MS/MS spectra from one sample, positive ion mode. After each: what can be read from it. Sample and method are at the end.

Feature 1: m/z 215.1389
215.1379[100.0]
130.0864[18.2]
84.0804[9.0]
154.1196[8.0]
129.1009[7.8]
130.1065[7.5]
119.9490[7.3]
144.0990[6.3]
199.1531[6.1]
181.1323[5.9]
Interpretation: Ion formula probably C10H19N2O3+. Elutes at 0.8 min.

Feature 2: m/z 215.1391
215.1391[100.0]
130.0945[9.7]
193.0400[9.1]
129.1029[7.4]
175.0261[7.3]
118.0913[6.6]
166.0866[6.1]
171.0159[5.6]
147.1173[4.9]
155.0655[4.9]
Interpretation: The ion is C10H19N2O3+. A better scan would help confirm this. Elutes at 0.8 min.

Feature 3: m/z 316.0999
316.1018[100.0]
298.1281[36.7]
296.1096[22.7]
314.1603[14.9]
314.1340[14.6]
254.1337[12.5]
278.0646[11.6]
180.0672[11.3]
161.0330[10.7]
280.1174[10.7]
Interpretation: The ion is C11H19NNaO8+. Another ion of the same compound would help confirm this. Elutes at 0.8 min.

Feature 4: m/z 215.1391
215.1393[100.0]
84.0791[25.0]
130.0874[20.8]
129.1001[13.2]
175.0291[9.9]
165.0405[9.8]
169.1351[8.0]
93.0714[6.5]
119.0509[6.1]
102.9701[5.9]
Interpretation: The ion is C10H19N2O3+. A better scan would help confirm this. Elutes at 0.8 min.

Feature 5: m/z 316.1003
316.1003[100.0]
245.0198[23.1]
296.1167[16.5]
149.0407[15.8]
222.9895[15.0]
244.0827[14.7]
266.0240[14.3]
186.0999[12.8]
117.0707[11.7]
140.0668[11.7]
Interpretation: The ion is C11H19NNaO8+. Another ion of the same compound would help confirm this. Elutes at 0.8 min.

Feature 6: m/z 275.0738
159.0255[100.0]
138.0572[18.2]
275.0721[17.9] <C10H12N4NaO4+ precursor>
126.0541[14.9] <C6H8NO2+>
113.9622[12.2]
139.0597[10.9]
204.0385[10.9] <C7H7N3NaO3+ (loss of C3H5NO)>
220.0561[10.9] <C7H9N4NaO3+•>
256.0894[10.9]
84.9585[10.3]
Interpretation: [M+Na]+ of C10H12N4O4; a weak lead is Deoxyinosine, O=c1[nH]cnc2c1ncn2C1CC(O)C(CO)O1 or something close to it. Another ion of the same compound would help confirm this. Estimated probability 0.50. Elutes at 1.2 min.

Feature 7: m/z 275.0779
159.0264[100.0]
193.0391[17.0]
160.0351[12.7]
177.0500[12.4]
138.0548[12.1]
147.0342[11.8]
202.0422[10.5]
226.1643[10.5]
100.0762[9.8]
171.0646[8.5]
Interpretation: Candidate ion formulas, none certain: C12H11N4O4+, score 0.56. The first would be C12H10N4O4 as [M+H]+. If C12H11N4O4+: assigned ions: 160.0351 C4H6N3O4+, 138.0548 C7H8NO2+. Elutes at 1.2 min.

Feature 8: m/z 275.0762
159.0275[100.0] <C5H4N4NaO+>
202.0410[24.3]
230.1356[18.2]
157.9753[11.5]
112.0667[10.8]
122.0533[10.8]
186.0747[10.5]
229.1411[10.5]
146.0839[10.1] <C9H10N2+•>
160.1730[10.1]
Interpretation: Ion formula probably C10H12N4NaO4+. Another ion of the same compound would help confirm this. Estimated probability 0.55. Elutes at 1.2 min.

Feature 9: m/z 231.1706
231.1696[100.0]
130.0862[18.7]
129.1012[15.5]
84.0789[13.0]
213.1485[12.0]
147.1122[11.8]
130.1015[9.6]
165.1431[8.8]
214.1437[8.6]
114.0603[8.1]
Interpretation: Ion C11H23N2O3+, likely [M+H]+ of C11H22N2O3; structure open. Elutes at 1.8 min.

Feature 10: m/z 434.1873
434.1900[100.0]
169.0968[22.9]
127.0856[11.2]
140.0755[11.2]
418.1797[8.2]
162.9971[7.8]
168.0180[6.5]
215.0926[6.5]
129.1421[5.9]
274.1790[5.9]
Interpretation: By mass alone: 169.0968 C8H13N2O2+. Elutes at 1.8 min.

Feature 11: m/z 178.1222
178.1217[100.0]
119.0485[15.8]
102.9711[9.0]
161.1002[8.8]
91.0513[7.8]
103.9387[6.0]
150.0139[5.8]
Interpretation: The ion is C11H16NO+. Elutes at 1.8 min.

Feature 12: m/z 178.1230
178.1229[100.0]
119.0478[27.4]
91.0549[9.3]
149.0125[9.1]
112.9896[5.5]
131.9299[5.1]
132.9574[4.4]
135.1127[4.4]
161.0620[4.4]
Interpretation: Ion formula probably C11H16NO+. Elutes at 1.9 min.

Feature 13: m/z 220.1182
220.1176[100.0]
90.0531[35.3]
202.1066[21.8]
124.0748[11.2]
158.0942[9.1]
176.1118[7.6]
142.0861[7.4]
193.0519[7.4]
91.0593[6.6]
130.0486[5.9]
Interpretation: The ion is C9H18NO5+. Elutes at 1.9 min.

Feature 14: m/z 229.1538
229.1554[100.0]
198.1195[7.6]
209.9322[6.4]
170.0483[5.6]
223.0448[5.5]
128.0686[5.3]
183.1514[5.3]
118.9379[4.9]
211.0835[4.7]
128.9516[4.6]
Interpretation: Ion formula probably C11H21N2O3+. A better scan would help confirm this. Elutes at 1.9 min.

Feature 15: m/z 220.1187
220.1181[100.0] <C9H18NO5+ precursor>
202.1067[50.2] <C9H16NO4+ (loss of H2O)>
90.0544[25.0] <C3H8NO2+>
124.0759[22.4] <C7H10NO+ (loss of C2H8O4)>
98.0209[13.8]
103.0772[13.4]
184.0959[10.1] <C9H14NO3+ (loss of 2 H2O)>
142.0832[9.5]
196.9417[9.5]
176.1125[8.2]
Interpretation: [M+H]+ of C9H17NO5; a weak lead is pantothenic acid, CC(C)(CO)C(O)C(=O)NCCC(=O)O or something close to it. Estimated probability 0.60. Elutes at 2.0 min.
Possible structures for C9H17NO5 [M+H]+ (probability): 0.39 pantothenic acid, CC(C)(CO)C(O)C(=O)NCCC(=O)O | 0.61 other

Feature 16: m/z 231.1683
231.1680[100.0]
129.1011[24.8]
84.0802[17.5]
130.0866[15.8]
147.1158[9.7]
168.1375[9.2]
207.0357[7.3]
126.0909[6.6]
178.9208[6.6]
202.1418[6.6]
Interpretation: By mass alone: 84.0802 C5H10N+. Commonly read as 84.0802 (lysine or pipecolate immonium), though other structures fit. Elutes at 2.0 min.

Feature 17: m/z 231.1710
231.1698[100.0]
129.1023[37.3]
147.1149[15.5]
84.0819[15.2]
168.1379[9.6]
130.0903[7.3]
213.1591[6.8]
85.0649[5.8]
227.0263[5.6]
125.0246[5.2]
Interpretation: Ion formula probably C11H23N2O3+. A better scan would help confirm this. Elutes at 2.0 min.

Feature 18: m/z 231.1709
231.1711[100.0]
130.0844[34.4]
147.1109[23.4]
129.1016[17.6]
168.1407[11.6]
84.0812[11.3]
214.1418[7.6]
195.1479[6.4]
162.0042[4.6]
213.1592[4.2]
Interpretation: Ion formula probably C11H23N2O3+. A better scan would help confirm this. Elutes at 2.0 min.

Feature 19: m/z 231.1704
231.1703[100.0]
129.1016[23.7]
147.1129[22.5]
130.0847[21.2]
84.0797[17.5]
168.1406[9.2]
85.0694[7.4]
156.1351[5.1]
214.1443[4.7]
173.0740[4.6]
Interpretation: The ion is C11H23N2O3+. A better scan would help confirm this. Elutes at 2.1 min.

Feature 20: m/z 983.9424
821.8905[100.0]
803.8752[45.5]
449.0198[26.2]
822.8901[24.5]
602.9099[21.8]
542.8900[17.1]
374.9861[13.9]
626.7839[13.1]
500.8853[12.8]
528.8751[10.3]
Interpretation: Mass differences fit C6H10O5 to 821.8905, C6H12O6 to 803.8752. Elutes at 2.1 min.

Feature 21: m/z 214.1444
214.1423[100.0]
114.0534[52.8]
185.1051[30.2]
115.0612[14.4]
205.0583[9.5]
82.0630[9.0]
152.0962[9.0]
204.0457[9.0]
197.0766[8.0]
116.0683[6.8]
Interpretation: Ion formula probably C11H20NO3+. A better scan would help confirm this. Elutes at 2.1 min.

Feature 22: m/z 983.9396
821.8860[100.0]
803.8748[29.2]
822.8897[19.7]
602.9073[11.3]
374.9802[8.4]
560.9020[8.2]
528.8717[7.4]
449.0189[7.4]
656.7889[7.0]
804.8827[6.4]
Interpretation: Mass differences fit C6H10O5 to 821.8860, C6H12O6 to 803.8748. Elutes at 2.1 min.

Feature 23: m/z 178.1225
178.1229[100.0] <C11H16NO+ precursor>
119.0497[56.2] <C8H7O+ (loss of C3H9N)>
84.9425[8.8]
172.0484[5.4]
133.0255[5.3]
147.0423[4.8]
95.0844[4.3] <C7H11+ (loss of C4H5NO)>
125.0050[3.5]
175.0277[3.3]
Interpretation: The ion is C11H16NO+. A better scan would help confirm this. Estimated probability 0.98. Elutes at 2.1 min.

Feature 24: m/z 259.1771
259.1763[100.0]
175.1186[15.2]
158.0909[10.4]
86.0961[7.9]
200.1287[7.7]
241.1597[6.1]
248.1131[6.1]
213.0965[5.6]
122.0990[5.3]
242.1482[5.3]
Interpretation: The ion is C11H23N4O3+. A better scan would help confirm this. Elutes at 2.2 min.

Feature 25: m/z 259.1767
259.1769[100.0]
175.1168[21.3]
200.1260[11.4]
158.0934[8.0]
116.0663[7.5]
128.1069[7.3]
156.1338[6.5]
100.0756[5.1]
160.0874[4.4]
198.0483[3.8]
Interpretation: Ion C11H23N4O3+, likely [M+H]+ of C11H22N4O3; structure open. Elutes at 2.2 min.

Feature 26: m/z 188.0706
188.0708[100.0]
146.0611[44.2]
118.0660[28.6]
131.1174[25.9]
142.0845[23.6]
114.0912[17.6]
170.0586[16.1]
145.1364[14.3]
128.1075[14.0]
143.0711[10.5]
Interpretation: Ion formula probably C11H10NO2+. Elutes at 2.2 min.

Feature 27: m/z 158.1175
158.1183[100.0] <C8H16NO2+ precursor>
98.0958[25.4] <C6H12N+ (loss of C2H4O2)>
140.1062[22.2] <C8H14NO+ (loss of H2O)>
86.0600[8.1] <C4H8NO+ (loss of C4H8O)>
87.0679[6.8]
125.0060[5.5]
96.0827[5.2]
83.0480[4.5] <C5H7O+ (loss of C3H9NO)>
106.9918[4.3]
156.1706[3.1]
Interpretation: The ion is C8H16NO2+. A better scan would help confirm this. Estimated probability 0.95. Elutes at 2.2 min.

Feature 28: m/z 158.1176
158.1169[100.0] <C8H16NO2+ precursor>
98.0967[16.1] <C6H12N+ (loss of C2H4O2)>
140.1071[11.3] <C8H14NO+ (loss of H2O)>
87.0667[6.7]
122.0982[5.5]
125.0050[4.0]
86.0570[3.5]
142.0647[2.5]
123.0797[1.9] <C8H11O+ (loss of H2O + NH3)>
118.0846[1.8]
Interpretation: The ion is C8H16NO2+. A better scan would help confirm this. Estimated probability 0.95. Elutes at 2.2 min.

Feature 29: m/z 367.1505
349.1371[100.0] <C17H21N2O6+ (loss of H2O)>
146.0589[47.0] <C9H8NO+>
188.0688[46.8]
229.0949[42.6] <C10H15NO5+•>
137.0453[27.0]
332.1130[25.6] <C17H18NO6+ (loss of H2O + NH3)>
367.1511[23.5] <C17H23N2O7+ precursor>
306.1552[20.2]
276.1188[18.2]
331.1268[17.4] <C17H19N2O5+ (loss of 2 H2O)>
Interpretation: [M+H]+ of C17H22N2O7; probably 1-beta-D-Glucopyranosyl-L-tryptophan, NC(Cc1cn(C2OC(CO)C(O)C(O)C2O)c2ccccc12)C(=O)O or a near isomer. Estimated probability 0.70. Elutes at 2.2 min.
Possible structures for C17H22N2O7 [M+H]+ (probability): 0.18 1-beta-D-Glucopyranosyl-L-tryptophan, NC(Cc1cn(C2OC(CO)C(O)C(O)C2O)c2ccccc12)C(=O)O | 0.11 Tryptophan 2-C-mannoside, NC(Cc1c(C2OC(CO)C(O)C(O)C2O)[nH]c2ccccc12)C(=O)O | 0.71 other

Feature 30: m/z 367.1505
349.1388[100.0] <C17H21N2O6+ (loss of H2O)>
229.0970[54.2] <C13H13N2O2+>
188.0719[52.2]
332.1121[24.4] <C17H18NO6+ (loss of H2O + NH3)>
367.1516[24.1] <C17H23N2O7+ precursor>
350.1407[18.8]
218.0662[17.9] <C8H12NO6+>
130.0653[17.8] <C9H8N+>
276.1220[14.6] <C15H18NO4+ (loss of C2H5NO3)>
146.0589[14.4] <C9H8NO+>
Interpretation: [M+H]+ of C17H22N2O7; probably 1-beta-D-Glucopyranosyl-L-tryptophan, NC(Cc1cn(C2OC(CO)C(O)C(O)C2O)c2ccccc12)C(=O)O or a near isomer. A better scan would help confirm this. Estimated probability 0.70. Elutes at 2.3 min.
Possible structures for C17H22N2O7 [M+H]+ (probability): 0.17 1-beta-D-Glucopyranosyl-L-tryptophan, NC(Cc1cn(C2OC(CO)C(O)C(O)C2O)c2ccccc12)C(=O)O | 0.10 Tryptophan 2-C-mannoside, NC(Cc1c(C2OC(CO)C(O)C(O)C2O)[nH]c2ccccc12)C(=O)O | 0.73 other

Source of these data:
Organism: Homo sapiens
Instrument: maXis
Study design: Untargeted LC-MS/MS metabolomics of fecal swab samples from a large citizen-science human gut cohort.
Clinical group: unhealthy (not otherwise specified)
Extract: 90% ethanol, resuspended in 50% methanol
Material: feces
Project: AmericanGut3K dataset
Keywords: Fecal
Repository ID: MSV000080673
